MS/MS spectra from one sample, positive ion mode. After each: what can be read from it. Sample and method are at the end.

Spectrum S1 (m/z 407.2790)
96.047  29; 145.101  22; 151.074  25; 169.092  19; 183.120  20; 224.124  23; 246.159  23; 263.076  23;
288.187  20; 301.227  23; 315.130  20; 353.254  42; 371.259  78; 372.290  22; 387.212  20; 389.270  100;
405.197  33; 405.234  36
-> The ion is C24H39O5+. Some main peaks are unassigned, so the spectrum may be mixed. It comes off at 4.0 min.

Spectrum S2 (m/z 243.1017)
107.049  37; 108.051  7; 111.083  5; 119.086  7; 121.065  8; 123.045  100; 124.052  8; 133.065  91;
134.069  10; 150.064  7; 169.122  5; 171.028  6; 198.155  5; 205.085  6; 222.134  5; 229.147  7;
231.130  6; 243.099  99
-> Ranked ion formulas (unconfirmed): C15H15O3+, score 0.91. If C15H15O3+: fragments: 205.085 C12H13O3+, 133.065 C9H9O+, 123.045 C7H7O2+, 121.065 C8H9O+, 119.086 C9H11+, 107.049 C7H7O+. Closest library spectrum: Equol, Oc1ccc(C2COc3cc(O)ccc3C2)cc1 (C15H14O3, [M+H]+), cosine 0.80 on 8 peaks; too weak to name it. It comes off at 4.0 min.

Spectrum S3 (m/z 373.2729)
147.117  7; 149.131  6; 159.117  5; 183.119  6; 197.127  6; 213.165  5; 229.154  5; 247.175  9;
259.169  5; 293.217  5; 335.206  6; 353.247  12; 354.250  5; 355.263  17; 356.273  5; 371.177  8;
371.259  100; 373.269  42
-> Tentative composition C24H37O3+. Possibly formed in the source. It comes off at 4.0 min.

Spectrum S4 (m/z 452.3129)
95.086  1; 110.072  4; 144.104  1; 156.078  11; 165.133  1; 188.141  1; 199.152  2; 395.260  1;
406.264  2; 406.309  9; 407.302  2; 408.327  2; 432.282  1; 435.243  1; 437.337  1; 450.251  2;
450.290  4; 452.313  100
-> C24H42N3O5+; most likely C24H41N3O5 as [M+H]+. No structure assigned. A better scan would help confirm this. It comes off at 4.0 min.
Fragment ions: 452.313 C24H42N3O5+ precursor; 406.309 C23H40N3O3+ (CH2O2 lost); 110.072 C5H8N3+; 95.086 C7H11+
Structure candidates for C24H41N3O5 [M+H]+, most likely first: 13% O=C(O)CCCCCCCCCCCCCCCCC(=O)NC(Cc1cnc[nH]1)C(=O)O (in silico); 87% none of these

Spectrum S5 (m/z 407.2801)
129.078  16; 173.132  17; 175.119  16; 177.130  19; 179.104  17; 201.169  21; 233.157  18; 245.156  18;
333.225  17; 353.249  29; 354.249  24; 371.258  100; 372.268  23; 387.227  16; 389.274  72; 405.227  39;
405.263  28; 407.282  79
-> C24H39O5+; most likely C24H38O5 as [M+H]+. No structure assigned. It comes off at 4.0 min.

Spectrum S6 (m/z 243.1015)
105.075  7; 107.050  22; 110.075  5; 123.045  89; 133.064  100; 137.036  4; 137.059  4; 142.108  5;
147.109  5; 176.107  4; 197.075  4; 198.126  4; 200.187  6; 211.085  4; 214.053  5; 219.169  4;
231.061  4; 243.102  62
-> C15H15O3+; most likely C15H14O3 as [M+H]+. No structure assigned. A better scan would help confirm this. It comes off at 4.0 min.
Fragment ions: 243.102 C15H15O3+ precursor; 137.059 C8H9O2+ (C7H6O lost); 133.064 C9H9O+ (C6H6O2 lost); 123.045 C7H7O2+ (C8H8O lost); 107.050 C7H7O+ (C8H8O2 lost)
Structure candidates for C15H14O3 [M+H]+, most likely first: 39% Equol, Oc1ccc(C2COc3cc(O)ccc3C2)cc1; 5% 3-(3-hydroxyphenyl)-3,4-dihydro-2H-1-benzopyran-7-ol, Oc1cccc(C2COc3cc(O)ccc3C2)c1; 56% none of these

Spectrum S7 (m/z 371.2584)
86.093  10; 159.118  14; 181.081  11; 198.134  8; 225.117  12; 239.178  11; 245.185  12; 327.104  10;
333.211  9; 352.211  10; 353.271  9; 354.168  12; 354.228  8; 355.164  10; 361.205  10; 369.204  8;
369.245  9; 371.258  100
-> Tentative composition C24H35O3+. It comes off at 4.0 min.

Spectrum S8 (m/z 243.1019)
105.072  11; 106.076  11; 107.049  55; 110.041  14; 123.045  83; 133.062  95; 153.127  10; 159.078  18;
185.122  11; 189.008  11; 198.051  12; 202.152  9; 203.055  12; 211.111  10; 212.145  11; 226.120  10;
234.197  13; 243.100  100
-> The ion is C15H15O3+. A better scan would help confirm this. It comes off at 4.0 min.

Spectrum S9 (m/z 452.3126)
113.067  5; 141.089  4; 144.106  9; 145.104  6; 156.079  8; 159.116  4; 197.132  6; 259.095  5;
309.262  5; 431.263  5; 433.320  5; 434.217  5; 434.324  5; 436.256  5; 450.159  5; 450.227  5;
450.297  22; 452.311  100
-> Tentative composition C24H42N3O5+. A better scan would help confirm this. It comes off at 4.0 min.

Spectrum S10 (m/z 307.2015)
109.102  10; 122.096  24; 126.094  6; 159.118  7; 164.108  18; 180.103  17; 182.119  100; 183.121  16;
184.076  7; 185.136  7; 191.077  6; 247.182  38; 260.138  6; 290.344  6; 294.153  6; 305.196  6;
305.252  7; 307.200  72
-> Tentative composition C17H27N2O3+. It comes off at 4.0 min.
Fragment ions: 307.200 C17H27N2O3+ precursor; 247.182 C15H23N2O+ (C2H4O2 lost); 182.119 C10H16NO2+ (C7H11NO lost); 180.103 C10H14NO2+ (C7H13NO lost); 164.108 C10H14NO+ (C7H13NO2 lost); 159.118 C12H15+ (C5H12N2O3 lost); 122.096 C8H12N+ (C9H15NO3 lost); 109.102 C8H13+ (C9H14N2O3 lost)

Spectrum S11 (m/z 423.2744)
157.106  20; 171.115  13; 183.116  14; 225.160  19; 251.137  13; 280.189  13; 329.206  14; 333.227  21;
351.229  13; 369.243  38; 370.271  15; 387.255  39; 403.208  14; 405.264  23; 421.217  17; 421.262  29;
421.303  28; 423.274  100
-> Losses from the precursor: H2O to 405.264, 2 H2O to 387.255, 3 H2O to 369.243. Ranked ion formulas (unconfirmed): C25H35N4O2+, score 0.48. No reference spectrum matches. It comes off at 4.1 min.

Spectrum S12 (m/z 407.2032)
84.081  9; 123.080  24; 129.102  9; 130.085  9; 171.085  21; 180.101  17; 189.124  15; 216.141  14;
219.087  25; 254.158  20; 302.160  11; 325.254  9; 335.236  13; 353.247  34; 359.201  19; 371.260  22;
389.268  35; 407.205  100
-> Losses from the precursor: CH4S to 359.201. Small ions: 84.081 C5H10N+. No confident formula. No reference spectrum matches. It comes off at 4.1 min.

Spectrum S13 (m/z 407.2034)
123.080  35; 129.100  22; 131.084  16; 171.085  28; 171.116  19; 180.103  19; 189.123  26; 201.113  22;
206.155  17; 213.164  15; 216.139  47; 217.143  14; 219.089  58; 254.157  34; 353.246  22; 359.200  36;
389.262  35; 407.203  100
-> Tentative composition C18H35N2O4S2+. The call may need more than this one scan. It comes off at 4.1 min.
Fragment ions: 407.203 C18H35N2O4S2+ precursor; 359.200 C17H31N2O4S+ (CH4S lost); 254.157 C14H24NOS+ (C4H11NO3S lost); 216.139 C14H18NO+ (C4H17NO3S2 lost); 213.164 C16H21+ (C2H14N2O4S2 lost); 206.155 C13H20NO+; 201.113 C10H17O4+; 189.123 C8H17N2O3+; 180.103 C10H14NO2+; 171.116 C13H15+; 171.085 C9H15OS+; 123.080 C8H11O+

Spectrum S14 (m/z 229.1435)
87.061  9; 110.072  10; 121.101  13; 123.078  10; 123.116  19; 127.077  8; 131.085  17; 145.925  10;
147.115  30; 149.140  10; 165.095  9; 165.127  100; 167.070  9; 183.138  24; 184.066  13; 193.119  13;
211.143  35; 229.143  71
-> C12H21O4+; most likely C12H20O4 as [M+H]+. No structure assigned. It comes off at 4.2 min.
Fragment ions: 229.143 C12H21O4+ precursor; 183.138 C11H19O2+ (CH2O2 lost); 167.070 C9H11O3+ (C3H10O lost); 165.127 C11H17O+ (CH2O2 + H2O lost); 131.085 C10H11+ (C2H10O4 lost); 123.116 C9H15+ (C3H6O4 lost); 121.101 C9H13+ (C3H8O4 lost)

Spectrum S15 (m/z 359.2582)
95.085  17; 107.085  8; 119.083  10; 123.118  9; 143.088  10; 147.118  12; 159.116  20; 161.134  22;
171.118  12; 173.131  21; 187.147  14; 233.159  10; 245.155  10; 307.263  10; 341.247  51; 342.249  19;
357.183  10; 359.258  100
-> The ion is C23H35O3+. It comes off at 4.2 min.

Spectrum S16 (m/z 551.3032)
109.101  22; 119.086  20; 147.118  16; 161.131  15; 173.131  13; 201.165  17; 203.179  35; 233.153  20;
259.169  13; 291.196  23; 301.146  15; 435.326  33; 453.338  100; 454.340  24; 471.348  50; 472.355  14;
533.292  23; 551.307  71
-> C30H47O7S+; most likely C30H46O7S as [M+H]+. No structure assigned. It comes off at 4.2 min.
Fragment ions: 551.307 C30H47O7S+ precursor; 533.292 C30H45O6S+ (H2O lost); 471.348 C30H47O4+ (SO3 lost); 453.338 C30H45O3+ (H2O4S lost); 435.326 C27H47O2S+ (C3O5 lost); 291.196 C18H27O3+; 259.169 C17H23O2+; 233.153 C15H21O2+; 203.179 C15H23+; 201.165 C15H21+; 147.118 C11H15+; 119.086 C9H11+; 109.101 C8H13+

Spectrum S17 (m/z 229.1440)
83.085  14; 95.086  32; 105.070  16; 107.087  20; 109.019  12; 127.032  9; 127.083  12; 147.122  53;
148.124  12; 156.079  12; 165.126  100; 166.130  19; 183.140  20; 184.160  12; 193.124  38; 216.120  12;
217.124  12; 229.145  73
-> Tentative composition C12H21O4+. It comes off at 4.2 min.
Fragment ions: 229.145 C12H21O4+ precursor; 193.124 C12H17O2+ (2 H2O lost); 183.140 C11H19O2+ (CH2O2 lost); 165.126 C11H17O+ (CH2O2 + H2O lost); 105.070 C8H9+ (C4H12O4 lost); 95.086 C7H11+ (C5H10O4 lost); 83.085 C6H11+ (C6H10O4 lost)

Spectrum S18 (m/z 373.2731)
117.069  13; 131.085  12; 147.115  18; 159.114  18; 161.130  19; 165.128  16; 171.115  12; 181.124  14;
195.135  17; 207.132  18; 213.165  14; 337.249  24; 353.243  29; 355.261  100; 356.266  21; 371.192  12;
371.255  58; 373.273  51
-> The ion is C24H37O3+. It comes off at 4.2 min.

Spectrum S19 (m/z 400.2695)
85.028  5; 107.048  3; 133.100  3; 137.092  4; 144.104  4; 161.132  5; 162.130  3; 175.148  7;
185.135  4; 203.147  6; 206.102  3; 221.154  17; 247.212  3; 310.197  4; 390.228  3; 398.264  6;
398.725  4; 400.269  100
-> Tentative composition C21H38NO6+. It comes off at 4.2 min.

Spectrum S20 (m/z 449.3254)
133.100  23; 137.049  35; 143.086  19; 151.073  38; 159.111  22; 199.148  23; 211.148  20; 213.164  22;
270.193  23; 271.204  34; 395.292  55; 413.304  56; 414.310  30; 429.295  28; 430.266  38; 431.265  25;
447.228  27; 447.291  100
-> Tentative composition C27H45O5+. Some main peaks are unassigned, so the spectrum may be mixed. It comes off at 4.3 min.

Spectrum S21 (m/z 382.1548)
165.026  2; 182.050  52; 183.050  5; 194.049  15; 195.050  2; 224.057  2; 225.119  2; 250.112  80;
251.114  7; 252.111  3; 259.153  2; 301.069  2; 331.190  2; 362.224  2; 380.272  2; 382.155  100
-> [M+H]+ of C16H23N5O4S, probably CSc1nc(NCC=C(C)C)c2ncn(C3OC(CO)C(O)C3O)c2n1. Likely class: Purine nucleosides. It comes off at 4.3 min.
Fragment ions: 382.155 C16H24N5O4S+ precursor; 182.050 C6H8N5S+
Structure candidates for C16H23N5O4S [M+H]+, most likely first: 73% CSc1nc(NCC=C(C)C)c2ncn(C3OC(CO)C(O)C3O)c2n1; 27% none of these

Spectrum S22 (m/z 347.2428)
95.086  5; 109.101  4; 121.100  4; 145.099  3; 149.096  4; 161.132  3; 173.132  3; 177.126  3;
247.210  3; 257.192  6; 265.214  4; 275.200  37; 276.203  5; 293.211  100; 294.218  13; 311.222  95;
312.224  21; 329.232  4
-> C18H35O6+; most likely C18H34O6 as [M+H]+. No structure assigned. Likely class: Fatty Acyls. It comes off at 4.3 min.
Fragment ions: 329.232 C18H33O5+ (H2O lost); 311.222 C18H31O4+ (2 H2O lost); 293.211 C18H29O3+ (3 H2O lost); 275.200 C18H27O2+ (H8O4 lost); 257.192 C18H25O+ (H10O5 lost); 109.101 C8H13+; 95.086 C7H11+
Structure candidates for C18H34O6 [M+H]+, most likely first: 30% Phloionic acid, O=C(O)CCCCCCCC(O)C(O)CCCCCCCC(=O)O; 70% none of these

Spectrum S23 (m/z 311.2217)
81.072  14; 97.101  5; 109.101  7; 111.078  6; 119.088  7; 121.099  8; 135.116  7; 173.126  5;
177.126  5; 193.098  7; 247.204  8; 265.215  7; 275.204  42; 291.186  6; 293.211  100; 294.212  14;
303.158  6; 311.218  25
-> C18H31O4+; most likely C18H30O4 as [M+H]+. No structure assigned. It comes off at 4.3 min.
Fragment ions: 311.218 C18H31O4+ precursor; 293.211 C18H29O3+ (H2O lost); 265.215 C17H29O2+ (CH2O2 lost); 247.204 C17H27O+ (CH2O2 + H2O lost); 135.116 C10H15+ (C8H16O4 lost); 109.101 C8H13+; 97.101 C7H13+

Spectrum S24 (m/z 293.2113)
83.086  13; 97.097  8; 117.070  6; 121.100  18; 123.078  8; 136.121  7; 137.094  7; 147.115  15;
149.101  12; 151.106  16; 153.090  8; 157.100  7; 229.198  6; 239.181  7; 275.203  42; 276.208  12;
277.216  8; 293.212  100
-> The ion is C18H29O3+. A better scan would help confirm this. It comes off at 4.3 min.

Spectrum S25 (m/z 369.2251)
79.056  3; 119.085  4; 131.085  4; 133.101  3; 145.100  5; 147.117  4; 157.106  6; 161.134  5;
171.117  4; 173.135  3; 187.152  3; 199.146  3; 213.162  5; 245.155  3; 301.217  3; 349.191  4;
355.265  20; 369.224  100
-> The ion is C18H34NaO6+. Another ion of the same compound would help confirm this. It comes off at 4.3 min.

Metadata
Sample origin: Mus musculus
Mass spectrometer: maXis
Study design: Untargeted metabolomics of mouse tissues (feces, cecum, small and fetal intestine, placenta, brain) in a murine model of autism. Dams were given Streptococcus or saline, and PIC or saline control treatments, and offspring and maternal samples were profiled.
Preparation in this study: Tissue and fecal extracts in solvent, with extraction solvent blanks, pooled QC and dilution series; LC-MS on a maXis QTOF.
Material: cecum
Treatment: Streptococcus with PIC
Project: CalTech murine model autism study
Tags: mouse, autism, fecal, brain, placenta, intestine
MassIVE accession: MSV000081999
